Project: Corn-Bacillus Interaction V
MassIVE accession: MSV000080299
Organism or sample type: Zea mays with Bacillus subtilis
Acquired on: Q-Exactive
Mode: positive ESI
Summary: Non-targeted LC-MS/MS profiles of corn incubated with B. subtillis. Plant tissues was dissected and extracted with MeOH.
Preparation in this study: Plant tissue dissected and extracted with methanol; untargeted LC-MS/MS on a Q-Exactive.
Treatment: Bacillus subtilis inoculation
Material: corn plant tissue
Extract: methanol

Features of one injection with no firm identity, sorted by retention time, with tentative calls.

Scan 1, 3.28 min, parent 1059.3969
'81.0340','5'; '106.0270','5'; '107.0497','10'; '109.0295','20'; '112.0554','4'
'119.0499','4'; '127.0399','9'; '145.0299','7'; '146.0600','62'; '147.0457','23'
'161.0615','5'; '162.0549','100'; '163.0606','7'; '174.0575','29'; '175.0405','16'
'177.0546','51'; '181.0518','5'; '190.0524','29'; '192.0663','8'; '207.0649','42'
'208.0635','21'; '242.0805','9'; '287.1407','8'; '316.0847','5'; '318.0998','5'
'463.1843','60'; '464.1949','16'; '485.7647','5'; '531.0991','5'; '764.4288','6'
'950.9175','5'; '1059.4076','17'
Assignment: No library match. No formula scored well. Low-mass fragments fit 109.0295 C6H5O2+, 107.0497 C7H7O+, 81.0340 C5H5O+.

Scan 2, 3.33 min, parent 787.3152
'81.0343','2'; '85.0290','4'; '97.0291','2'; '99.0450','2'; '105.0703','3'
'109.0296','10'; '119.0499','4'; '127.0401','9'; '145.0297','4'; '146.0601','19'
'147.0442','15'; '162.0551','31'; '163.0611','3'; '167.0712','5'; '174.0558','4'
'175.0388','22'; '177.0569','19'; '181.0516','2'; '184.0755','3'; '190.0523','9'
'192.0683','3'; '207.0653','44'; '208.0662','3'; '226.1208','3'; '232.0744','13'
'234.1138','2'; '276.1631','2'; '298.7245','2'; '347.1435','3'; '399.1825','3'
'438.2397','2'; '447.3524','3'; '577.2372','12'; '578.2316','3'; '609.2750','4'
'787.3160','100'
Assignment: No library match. No formula scored well. Low-mass fragments fit 109.0296 C6H5O2+, 105.0703 C8H9+, 99.0450 C5H7O2+, 97.0291 C5H5O2+, 85.0290 C4H5O2+.

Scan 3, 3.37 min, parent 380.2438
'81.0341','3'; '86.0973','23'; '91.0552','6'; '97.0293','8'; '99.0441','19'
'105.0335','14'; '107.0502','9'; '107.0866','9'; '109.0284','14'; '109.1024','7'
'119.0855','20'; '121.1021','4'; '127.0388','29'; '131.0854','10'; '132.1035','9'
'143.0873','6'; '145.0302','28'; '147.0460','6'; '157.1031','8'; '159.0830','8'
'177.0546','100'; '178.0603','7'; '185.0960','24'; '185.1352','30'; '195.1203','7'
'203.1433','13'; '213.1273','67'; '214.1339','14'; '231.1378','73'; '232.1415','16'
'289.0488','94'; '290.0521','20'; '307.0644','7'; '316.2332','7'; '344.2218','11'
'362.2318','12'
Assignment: Best ion formula, uncertain: C21H34NO5+. A better scan would help confirm this. Estimated probability 0.74.
Peaks: 86.0973 C5H12N+; 91.0552 C7H7+; 97.0293 C5H5O2+; 99.0441 C5H7O2+; 105.0335 C7H5O+; 107.0502 C7H7O+; 107.0866 C8H11+; 109.0284 C6H5O2+; 119.0855 C9H11+; 127.0388 C6H7O3+; 131.0854 C10H11+; 177.0546 C10H9O3+; 185.0960 C13H13O+; 203.1433 C14H19O+; 214.1339 C15H18O+•; 231.1378 C15H19O2+; 344.2218 C21H30NO3+ (loss of 2 H2O); 362.2318 C21H32NO4+ (loss of H2O)

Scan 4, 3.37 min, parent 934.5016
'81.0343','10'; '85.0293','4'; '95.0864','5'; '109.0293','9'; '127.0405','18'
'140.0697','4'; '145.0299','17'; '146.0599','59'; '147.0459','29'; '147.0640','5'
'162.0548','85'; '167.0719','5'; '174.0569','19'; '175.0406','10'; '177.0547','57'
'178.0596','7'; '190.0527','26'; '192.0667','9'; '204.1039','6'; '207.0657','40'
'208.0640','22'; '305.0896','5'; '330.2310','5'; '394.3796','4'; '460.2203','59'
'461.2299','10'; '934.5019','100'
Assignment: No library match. No formula scored well. Low-mass fragments fit 109.0293 C6H5O2+, 95.0864 C7H11+, 85.0293 C4H5O2+, 81.0343 C5H5O+.

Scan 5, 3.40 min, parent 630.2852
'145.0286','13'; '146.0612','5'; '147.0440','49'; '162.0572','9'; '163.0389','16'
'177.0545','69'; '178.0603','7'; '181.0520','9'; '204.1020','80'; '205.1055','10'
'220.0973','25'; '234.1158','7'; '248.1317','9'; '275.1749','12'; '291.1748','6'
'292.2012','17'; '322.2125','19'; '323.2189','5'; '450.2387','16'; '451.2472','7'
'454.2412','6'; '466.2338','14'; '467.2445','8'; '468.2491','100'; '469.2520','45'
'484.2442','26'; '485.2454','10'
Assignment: Tentatively COc1cc(C=CC(=O)NCCCCN(CCCNC(=O)C=Cc2ccc(O)cc2)C(=O)C=Cc2ccc(O)c(O)c2)ccc1O or a related isomer (C35H39N3O8, [M+H]+). Estimated probability 0.52.
Structure candidates for C35H39N3O8 [M+H]+, most likely first: COc1cc(C=CC(=O)NCCCCN(CCCNC(=O)C=Cc2ccc(O)cc2)C(=O)C=Cc2ccc(O)c(O)c2)ccc1O (35%); COc1cc(C=CC(=O)NCCCN(CCCCNC(=O)C=Cc2ccc(O)cc2)C(=O)C=Cc2ccc(O)c(O)c2)ccc1O (18%); COc1cc(C=CC(=O)N(CCCCN(CCCN)C(=O)C=Cc2ccc(O)cc2)C(=O)C=Cc2ccc(O)c(O)c2)ccc1O (3%); not listed (44%)
Peaks: 145.0286 C9H5O2+; 146.0612 C9H8NO+; 147.0440 C9H7O2+; 163.0389 C9H7O3+; 177.0545 C10H9O3+; 204.1020 C12H14NO2+; 220.0973 C12H14NO3+; 275.1749 C16H23N2O2+; 291.1748 C21H23O+; 292.2012 C16H26N3O2+; 322.2125 C17H28N3O3+; 450.2387 C26H32N3O4+; 466.2338 C26H32N3O5+; 467.2445 C28H35O6+; 468.2491 C26H34N3O5+; 484.2442 C26H34N3O6+

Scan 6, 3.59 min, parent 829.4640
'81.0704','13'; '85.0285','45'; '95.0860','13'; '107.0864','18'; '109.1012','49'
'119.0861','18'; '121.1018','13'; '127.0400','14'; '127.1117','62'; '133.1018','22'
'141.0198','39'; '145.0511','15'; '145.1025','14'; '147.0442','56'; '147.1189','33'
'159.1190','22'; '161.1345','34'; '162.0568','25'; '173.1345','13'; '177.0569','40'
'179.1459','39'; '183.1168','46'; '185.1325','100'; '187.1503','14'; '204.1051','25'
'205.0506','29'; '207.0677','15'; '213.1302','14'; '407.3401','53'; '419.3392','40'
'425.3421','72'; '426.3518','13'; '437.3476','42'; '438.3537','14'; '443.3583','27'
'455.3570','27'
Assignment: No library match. No formula scored well. Low-mass fragments fit 133.1018 C10H13+, 121.1018 C9H13+, 119.0861 C9H11+, 109.1012 C8H13+, 107.0864 C8H11+, 95.0860 C7H11+, 85.0285 C4H5O2+, 81.0704 C6H9+.

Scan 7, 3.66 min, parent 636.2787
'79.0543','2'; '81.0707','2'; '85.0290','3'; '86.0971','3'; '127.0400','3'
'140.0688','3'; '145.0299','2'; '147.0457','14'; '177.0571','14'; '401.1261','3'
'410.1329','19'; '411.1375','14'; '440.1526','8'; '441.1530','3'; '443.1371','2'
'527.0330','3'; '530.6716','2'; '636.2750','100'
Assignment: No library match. No formula scored well. Low-mass fragments fit 86.0971 C5H12N+, 85.0290 C4H5O2+, 81.0707 C6H9+, 79.0543 C6H7+.

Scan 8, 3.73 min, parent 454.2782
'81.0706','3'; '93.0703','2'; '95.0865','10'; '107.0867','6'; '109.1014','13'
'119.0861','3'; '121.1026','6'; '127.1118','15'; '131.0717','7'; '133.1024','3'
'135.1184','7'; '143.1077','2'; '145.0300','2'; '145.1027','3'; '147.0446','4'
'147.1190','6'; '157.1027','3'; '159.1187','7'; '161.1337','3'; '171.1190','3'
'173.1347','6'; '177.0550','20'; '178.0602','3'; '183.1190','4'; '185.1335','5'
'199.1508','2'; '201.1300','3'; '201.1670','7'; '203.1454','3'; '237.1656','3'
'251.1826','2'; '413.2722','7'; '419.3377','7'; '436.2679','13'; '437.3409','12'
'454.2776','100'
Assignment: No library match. No formula scored well. Mass differences fit H2O to 436.2679. Low-mass fragments fit 143.1077 C8H15O2+, 133.1024 C10H13+, 119.0861 C9H11+, 109.1014 C8H13+, 107.0867 C8H11+, 95.0865 C7H11+, 93.0703 C7H9+, 81.0706 C6H9+.

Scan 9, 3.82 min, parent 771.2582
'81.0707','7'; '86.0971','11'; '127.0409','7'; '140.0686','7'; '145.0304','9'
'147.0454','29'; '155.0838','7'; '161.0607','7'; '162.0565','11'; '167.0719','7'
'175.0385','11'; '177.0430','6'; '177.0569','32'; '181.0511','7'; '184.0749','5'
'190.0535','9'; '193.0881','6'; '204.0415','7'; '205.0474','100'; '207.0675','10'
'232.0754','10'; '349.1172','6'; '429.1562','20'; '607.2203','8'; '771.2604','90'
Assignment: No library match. No formula scored well. Low-mass fragments fit 86.0971 C5H12N+, 81.0707 C6H9+.

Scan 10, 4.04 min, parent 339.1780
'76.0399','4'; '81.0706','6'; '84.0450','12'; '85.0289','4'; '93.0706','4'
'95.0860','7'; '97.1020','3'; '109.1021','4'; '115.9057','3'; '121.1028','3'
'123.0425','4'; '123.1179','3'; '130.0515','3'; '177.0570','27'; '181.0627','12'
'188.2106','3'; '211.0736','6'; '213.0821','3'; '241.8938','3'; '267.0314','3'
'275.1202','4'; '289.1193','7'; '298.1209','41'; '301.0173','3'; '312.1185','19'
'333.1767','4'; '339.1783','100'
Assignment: Best ion formula, uncertain: C18H27O6+. The call may need more than this one scan. Some main peaks are unassigned, so the spectrum may be mixed.

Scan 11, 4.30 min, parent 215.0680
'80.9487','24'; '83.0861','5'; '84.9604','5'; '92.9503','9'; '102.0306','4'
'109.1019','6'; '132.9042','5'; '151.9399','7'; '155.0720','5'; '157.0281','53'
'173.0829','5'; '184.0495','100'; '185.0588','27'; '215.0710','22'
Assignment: The ion is C11H12NaO3+. Another ion of the same compound would help confirm this.

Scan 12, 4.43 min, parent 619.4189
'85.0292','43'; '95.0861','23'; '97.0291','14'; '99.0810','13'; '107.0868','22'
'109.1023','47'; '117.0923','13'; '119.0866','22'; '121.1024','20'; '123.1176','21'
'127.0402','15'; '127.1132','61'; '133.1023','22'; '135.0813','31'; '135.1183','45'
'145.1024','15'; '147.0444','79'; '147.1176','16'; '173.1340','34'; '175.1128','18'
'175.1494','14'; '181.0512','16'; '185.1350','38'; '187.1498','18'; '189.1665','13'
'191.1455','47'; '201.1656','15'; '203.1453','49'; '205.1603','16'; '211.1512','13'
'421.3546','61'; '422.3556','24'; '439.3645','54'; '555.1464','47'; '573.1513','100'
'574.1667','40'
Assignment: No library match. No formula scored well. Low-mass fragments fit 147.1176 C11H15+, 145.1024 C11H13+, 135.0813 C9H11O+, 133.1023 C10H13+, 123.1176 C9H15+, 121.1024 C9H13+, 119.0866 C9H11+, 109.1023 C8H13+, 99.0810 C6H11O+, 97.0291 C5H5O2+, 95.0861 C7H11+, 85.0292 C4H5O2+.

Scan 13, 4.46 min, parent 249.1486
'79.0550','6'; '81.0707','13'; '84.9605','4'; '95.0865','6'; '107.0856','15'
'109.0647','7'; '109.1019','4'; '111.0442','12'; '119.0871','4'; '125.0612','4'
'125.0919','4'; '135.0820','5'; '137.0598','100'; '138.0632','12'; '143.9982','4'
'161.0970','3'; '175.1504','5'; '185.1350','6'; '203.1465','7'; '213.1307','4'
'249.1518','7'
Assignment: C15H21O3+; most likely C15H20O3 as [M+H]+. No structure assigned. Estimated probability 0.78.
Peaks: 79.0550 C6H7+; 81.0707 C6H9+; 95.0865 C7H11+; 107.0856 C8H11+; 109.0647 C7H9O+; 111.0442 C6H7O2+; 137.0598 C8H9O2+

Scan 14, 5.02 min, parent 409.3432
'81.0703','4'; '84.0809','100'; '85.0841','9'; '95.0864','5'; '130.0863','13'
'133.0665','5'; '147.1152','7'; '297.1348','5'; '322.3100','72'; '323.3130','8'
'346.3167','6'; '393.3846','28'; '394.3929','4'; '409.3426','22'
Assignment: Likely the lipid FA 18:2 amide of lysine (C24H44N2O3, [M+H]+). Estimated probability 0.88.
Peaks: 84.0809 C5H10N+; 95.0864 C7H11+; 130.0863 C6H12NO2+; 322.3100 C21H40NO+ (loss of C3H5NO2); 409.3426 C24H45N2O3+ precursor

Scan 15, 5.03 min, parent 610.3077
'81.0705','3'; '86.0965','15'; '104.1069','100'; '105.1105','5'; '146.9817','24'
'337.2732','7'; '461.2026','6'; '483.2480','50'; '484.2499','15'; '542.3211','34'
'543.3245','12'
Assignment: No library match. No formula scored well. Low-mass fragments fit 104.1069 C5H14NO+, 86.0965 C5H12N+.

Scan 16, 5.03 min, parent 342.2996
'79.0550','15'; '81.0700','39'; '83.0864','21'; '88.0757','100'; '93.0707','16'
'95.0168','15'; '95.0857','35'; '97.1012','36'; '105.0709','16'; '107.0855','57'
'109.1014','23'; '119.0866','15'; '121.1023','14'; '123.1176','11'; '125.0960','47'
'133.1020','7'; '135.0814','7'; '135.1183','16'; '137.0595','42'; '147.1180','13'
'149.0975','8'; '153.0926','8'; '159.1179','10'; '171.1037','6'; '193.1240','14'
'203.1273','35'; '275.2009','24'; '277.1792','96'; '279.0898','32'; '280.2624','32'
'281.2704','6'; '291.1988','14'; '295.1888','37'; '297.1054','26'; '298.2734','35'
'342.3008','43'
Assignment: Best ion formula, uncertain: C20H40NO3+. Estimated probability 0.83.
Peaks: 79.0550 C6H7+; 81.0700 C6H9+; 83.0864 C6H11+; 93.0707 C7H9+; 95.0857 C7H11+; 97.1012 C7H13+; 105.0709 C8H9+; 107.0855 C8H11+; 109.1014 C8H13+; 119.0866 C9H11+; 121.1023 C9H13+; 123.1176 C9H15+; 125.0960 C8H13O+; 133.1020 C10H13+; 135.0814 C9H11O+; 137.0595 C8H9O2+; 147.1180 C11H15+; 159.1179 C12H15+; 280.2624 C18H34NO+ (loss of C2H6O2); 298.2734 C18H36NO2+ (loss of C2H4O); 342.3008 C20H40NO3+ precursor
